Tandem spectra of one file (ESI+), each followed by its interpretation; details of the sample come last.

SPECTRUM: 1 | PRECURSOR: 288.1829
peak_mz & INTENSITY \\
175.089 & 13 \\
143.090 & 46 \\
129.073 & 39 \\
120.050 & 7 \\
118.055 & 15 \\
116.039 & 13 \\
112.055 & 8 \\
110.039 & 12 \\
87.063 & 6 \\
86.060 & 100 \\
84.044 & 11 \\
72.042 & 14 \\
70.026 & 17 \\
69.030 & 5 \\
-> Low-mass fragments fit 86.060 C4H8NO+, 84.044 C4H6NO+. Observed at 1.3 min.

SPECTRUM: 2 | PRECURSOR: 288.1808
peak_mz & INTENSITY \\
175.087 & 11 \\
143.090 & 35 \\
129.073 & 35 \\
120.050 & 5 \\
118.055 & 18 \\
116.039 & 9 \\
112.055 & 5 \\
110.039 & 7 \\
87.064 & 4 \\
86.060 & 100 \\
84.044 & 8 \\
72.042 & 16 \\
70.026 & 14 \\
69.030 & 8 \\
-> Reads as magnesium adduct ion (MgC11H26N3O4+). (p = 0.55). Observed at 1.3 min.

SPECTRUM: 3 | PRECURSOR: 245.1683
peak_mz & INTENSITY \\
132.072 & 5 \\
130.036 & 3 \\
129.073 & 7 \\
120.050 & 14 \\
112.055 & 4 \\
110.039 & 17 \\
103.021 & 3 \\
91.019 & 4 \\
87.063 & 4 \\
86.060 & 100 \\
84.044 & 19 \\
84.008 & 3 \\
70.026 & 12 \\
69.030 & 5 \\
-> Low-mass fragments fit 86.060 C4H8NO+, 84.044 C4H6NO+. Often a marker: 84.044 (glutamate or glutamine fragment); isomers are possible. Observed at 1.3 min.

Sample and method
MS platform: impact HD
Material: bacterial culture extract
Time: 48 h
Run type: medium control
Medium: BHI
Project: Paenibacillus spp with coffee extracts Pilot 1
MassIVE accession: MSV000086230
